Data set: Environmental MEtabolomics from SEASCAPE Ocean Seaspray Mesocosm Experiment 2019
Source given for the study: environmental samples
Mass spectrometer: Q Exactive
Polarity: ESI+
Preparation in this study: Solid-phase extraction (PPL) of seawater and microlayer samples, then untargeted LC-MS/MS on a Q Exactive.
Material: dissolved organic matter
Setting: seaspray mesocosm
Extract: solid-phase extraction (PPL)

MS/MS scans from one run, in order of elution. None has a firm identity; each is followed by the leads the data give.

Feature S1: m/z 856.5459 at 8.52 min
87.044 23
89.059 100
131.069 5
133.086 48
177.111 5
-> Tentative composition C38H82NO19+.
Peak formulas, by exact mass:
87.044 C4H7O2+
89.059 C4H9O2+
131.069 C6H11O3+
133.086 C6H13O3+
Ranked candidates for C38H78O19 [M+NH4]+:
CCC(CO)(COCCOCCOCCOCCOCCOCCOCCOCCO)COCCOCCOCCOCCOCCOCCOCCOCCO (in silico) (0.08)
OCCOCCOCCOCCOCCOCCOCCOCCOCCCCOCCOCCOCCOCCOCCOCCOCCOCCOCCO (0.04)
other (0.88)

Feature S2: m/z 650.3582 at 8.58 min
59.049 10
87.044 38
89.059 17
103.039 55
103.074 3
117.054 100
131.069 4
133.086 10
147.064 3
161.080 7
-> [M+NH4]+ of C27H52O16, probably COC(=O)COCCOCCOCCOCCOCCOCCOCCOCCOCCOCCOCCOCC(=O)O.
Peak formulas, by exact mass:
59.049 C3H7O+
87.044 C4H7O2+
89.059 C4H9O2+
103.039 C4H7O3+
117.054 C5H9O3+ (*CCOCC(=O)OC)
133.086 C6H13O3+
161.080 C7H13O4+ (*CCOCCOCC(=O)OC)
Ranked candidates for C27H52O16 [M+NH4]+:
COC(=O)COCCOCCOCCOCCOCCOCCOCCOCCOCCOCCOCCOCC(=O)O (0.71)
other (0.29)

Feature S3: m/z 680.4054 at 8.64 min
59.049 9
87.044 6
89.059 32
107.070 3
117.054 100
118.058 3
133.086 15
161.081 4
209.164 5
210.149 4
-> Tentatively COC(=O)COCCOCCOCCOCCOCCOCCOCCOCCOCCOCCOCCOCCOCCO (C29H58O16, [M+NH4]+).
Peak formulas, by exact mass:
59.049 C3H7O+
87.044 C4H7O2+
89.059 C4H9O2+
117.054 C5H9O3+
133.086 C6H13O3+
161.081 C7H13O4+
210.149 C12H20NO2+
Ranked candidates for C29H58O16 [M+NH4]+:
COC(=O)COCCOCCOCCOCCOCCOCCOCCOCCOCCOCCOCCOCCOCCO (0.68)
O=C(O)CCOCCOCCOCCOCCOCCOCCOCCOCCOCCOCCOCCOCCOCCO (0.03)
other (0.29)

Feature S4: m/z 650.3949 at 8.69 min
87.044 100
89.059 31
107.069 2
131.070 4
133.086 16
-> [M+NH4]+ of C28H56O15, probably CC(=O)OCCOCCOCCOCCOCCOCCOCCOCCOCCOCCOCCOCCOCCO.
Peak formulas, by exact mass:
87.044 C4H7O2+
89.059 C4H9O2+
133.086 C6H13O3+
Ranked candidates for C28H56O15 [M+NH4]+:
CC(=O)OCCOCCOCCOCCOCCOCCOCCOCCOCCOCCOCCOCCOCCO (0.75)
other (0.25)

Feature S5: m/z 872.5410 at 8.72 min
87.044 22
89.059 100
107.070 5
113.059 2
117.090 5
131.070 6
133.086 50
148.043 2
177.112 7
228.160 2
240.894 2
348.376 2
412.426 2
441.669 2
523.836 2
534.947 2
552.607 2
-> [M+NH4]+ of C38H78O20, probably OCCOCCOCCOCCOCCOCCOCCOCCOCCOCCOCCOCCOCCOCCOCCOCCOCCOCCOCCO. Likely class: Organooxygen compounds.
Peak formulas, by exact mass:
87.044 C4H7O2+
89.059 C4H9O2+ (*CCOCCO)
107.070 C4H11O3+ (*OCCOCCO)
117.090 C6H13O2+
131.070 C6H11O3+
133.086 C6H13O3+ (*CCOCCOCCO)
177.112 C8H17O4+ (*CCOCCOCCOCCO)
Ranked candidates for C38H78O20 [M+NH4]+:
OCCOCCOCCOCCOCCOCCOCCOCCOCCOCCOCCOCCOCCOCCOCCOCCOCCOCCOCCO (0.73)
other (0.27)

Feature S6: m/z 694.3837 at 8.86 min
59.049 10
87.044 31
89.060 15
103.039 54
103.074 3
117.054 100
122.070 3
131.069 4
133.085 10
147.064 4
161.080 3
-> Tentatively COC(=O)COCCOCCOCCOCCOCCOCCOCCOCCOCCOCCOCCOCCOCC(=O)O (C29H56O17, [M+NH4]+). Likely class: Carboxylic acids and derivatives.
Peak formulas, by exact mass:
59.049 C3H7O+
87.044 C4H7O2+
89.060 C4H9O2+
103.039 C4H7O3+
117.054 C5H9O3+
131.069 C6H11O3+
133.085 C6H13O3+
Ranked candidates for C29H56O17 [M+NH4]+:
COC(=O)COCCOCCOCCOCCOCCOCCOCCOCCOCCOCCOCCOCCOCC(=O)O (0.62)
other (0.38)

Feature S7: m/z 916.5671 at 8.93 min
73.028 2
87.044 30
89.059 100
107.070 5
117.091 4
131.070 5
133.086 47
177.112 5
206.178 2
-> [M+NH4]+ of C40H82O21, probably OCCOCCOCCOCCOCCOCCOCCOCCOCCOCCOCCOCCOCCOCCOCCOCCOCCOCCOCCOCCO.
Peak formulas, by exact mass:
87.044 C4H7O2+
89.059 C4H9O2+ (*CCOCCO)
107.070 C4H11O3+ (*OCCOCCO)
131.070 C6H11O3+
133.086 C6H13O3+ (*CCOCCOCCO)
177.112 C8H17O4+ (*CCOCCOCCOCCO)
Ranked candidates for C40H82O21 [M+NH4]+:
OCCOCCOCCOCCOCCOCCOCCOCCOCCOCCOCCOCCOCCOCCOCCOCCOCCOCCOCCOCCO (0.76)
other (0.24)

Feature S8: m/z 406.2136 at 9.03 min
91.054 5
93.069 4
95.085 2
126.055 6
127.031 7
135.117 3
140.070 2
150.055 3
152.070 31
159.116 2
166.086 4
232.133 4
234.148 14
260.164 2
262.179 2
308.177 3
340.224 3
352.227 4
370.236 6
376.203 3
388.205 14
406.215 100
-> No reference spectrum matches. Formula: undetermined. Losses from the precursor: HCl to 370.236. By mass alone: 166.086 C9H12NO2+, 159.116 C12H15+, 152.070 C8H10NO2+, 140.070 C7H10NO2+, 135.117 C10H15+, 126.055 C6H8NO2+, 95.085 C7H11+, 93.069 C7H9+, 91.054 C7H7+.

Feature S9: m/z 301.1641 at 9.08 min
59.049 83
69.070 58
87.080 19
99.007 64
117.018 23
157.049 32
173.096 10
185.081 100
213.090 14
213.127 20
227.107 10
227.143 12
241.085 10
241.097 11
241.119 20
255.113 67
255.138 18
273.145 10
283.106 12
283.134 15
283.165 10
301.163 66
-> Tentative composition C15H25O6+. This scan alone may not settle the call.
Peak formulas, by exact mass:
59.049 C3H7O+
69.070 C5H9+
87.080 C5H11O+
99.007 C4H3O3+
117.018 C4H5O4+
157.049 C7H9O4+
173.096 C12H13O+
185.081 C9H13O4+
213.090 C14H13O2+ (CH12O4 lost)
301.163 C15H25O6+ (precursor)

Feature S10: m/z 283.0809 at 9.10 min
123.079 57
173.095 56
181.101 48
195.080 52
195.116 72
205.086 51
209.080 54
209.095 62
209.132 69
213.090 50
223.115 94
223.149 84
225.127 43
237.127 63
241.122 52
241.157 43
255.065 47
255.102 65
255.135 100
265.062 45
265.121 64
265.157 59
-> The ion is C13H15O7+. This scan alone may not settle the call.

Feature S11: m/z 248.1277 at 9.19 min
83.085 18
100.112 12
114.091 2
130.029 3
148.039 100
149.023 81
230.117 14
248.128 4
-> [M+H]+ of C14H17NO3, probably 2-(cyclohexylcarbamoyl)benzoic acid, O=C(O)c1ccccc1C(=O)NC1CCCCC1.
Peak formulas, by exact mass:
83.085 C6H11+ (*C1CCCCC1)
100.112 C6H14N+ (*NC1CCCCC1)
148.039 C8H6NO2+
149.023 C8H5O3+ (*C(=O)c1ccccc1C(=O)O)
230.117 C14H16NO2+ (H2O lost)
248.128 C14H18NO3+ (precursor)
Ranked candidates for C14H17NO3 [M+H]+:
2-(cyclohexylcarbamoyl)benzoic acid, O=C(O)c1ccccc1C(=O)NC1CCCCC1 (0.76)
other (0.24)

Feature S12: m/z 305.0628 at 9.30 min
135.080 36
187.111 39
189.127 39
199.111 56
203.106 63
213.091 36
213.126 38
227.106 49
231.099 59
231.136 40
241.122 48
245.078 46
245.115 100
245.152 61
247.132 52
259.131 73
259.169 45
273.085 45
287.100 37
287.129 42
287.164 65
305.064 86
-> Tentative composition C13H14NaO7+. Another ion of the same compound would help confirm this.

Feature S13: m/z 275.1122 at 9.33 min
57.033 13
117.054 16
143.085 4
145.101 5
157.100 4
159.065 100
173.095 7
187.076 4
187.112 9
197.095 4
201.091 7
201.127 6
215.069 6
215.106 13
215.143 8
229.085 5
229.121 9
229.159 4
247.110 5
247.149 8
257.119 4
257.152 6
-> Tentative composition C12H19O7+.
Peak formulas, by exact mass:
57.033 C3H5O+
117.054 C5H9O3+
143.085 C11H11+
145.101 C11H13+
159.065 C7H11O4+
Ranked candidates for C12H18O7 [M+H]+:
2,3-diacetyloxypropyl 4-oxopentanoate, CC(=O)CCC(=O)OCC(COC(C)=O)OC(C)=O (0.09)
CC(=O)CCC(=O)OC(COC(C)=O)COC(C)=O (in silico) (0.08)
other (0.83)

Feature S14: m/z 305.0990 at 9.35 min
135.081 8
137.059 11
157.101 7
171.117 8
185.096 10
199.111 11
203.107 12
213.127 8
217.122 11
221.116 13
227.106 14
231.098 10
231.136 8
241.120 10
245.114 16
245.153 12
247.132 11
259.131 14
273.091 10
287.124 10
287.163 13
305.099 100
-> Tentative composition C14H18NaO6+. This scan alone may not settle the call.
Peak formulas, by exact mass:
135.081 C9H11O+
137.059 C8H9O2+
157.101 C12H13+
185.096 C13H13O+
203.107 C13H15O2+
221.116 C13H17O3+ (CHNaO3 lost)
231.098 C12H16NaO3+ (C2H2O3 lost)
305.099 C14H18NaO6+ (precursor)

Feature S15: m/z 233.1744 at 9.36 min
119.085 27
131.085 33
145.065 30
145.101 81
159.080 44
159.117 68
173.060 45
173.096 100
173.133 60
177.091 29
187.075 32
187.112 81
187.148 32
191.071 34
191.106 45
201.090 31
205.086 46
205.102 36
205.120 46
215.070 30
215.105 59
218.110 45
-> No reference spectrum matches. Formula: undetermined.
